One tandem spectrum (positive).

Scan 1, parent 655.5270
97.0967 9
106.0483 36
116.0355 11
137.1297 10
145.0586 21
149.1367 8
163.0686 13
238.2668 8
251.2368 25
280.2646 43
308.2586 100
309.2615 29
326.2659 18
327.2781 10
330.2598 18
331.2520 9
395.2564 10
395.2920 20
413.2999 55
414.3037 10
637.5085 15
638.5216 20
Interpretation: C37H71N2O7+; most likely C37H70N2O7 as [M+H]+. No structure assigned. This scan alone may not settle the call. Estimated probability 0.93. Observed at 542 s.
Chance of each structure for C37H70N2O7 [M+H]+: CC(C)CCCCCCCCCCCC(=O)OC(CCCCCCCCCCCC(C)C)CC(=O)NCC(=O)NC(CO)C(=O)O (30%) | NAGlySer 15:0/17:0, CCCCCCCCCCCCCCC(=O)OC(CCCCCCCC)CCCCCCCC(=O)NCC(=O)NC(CO)C(=O)O (3%) | not listed (67%)
Peaks: 638.5216 C37H70N2O6+• | 637.5085 C37H69N2O6+ | 413.2999 C22H41N2O5+ | 327.2781 C22H35N2+ | 326.2659 C19H36NO3+ | 308.2586 C19H34NO2+ | 251.2368 C17H31O+ | 116.0355 C7H4N2+•

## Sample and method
Species: Homo sapiens
Mass spectrometer: maXis
This injection: method: reverse phase C18, ESI positive, maXis II; extract: methanol-water (1:1); clinical group: liver cirrhosis; material: feces
Project: twin study
Tags: fecal, NAFLD, twins
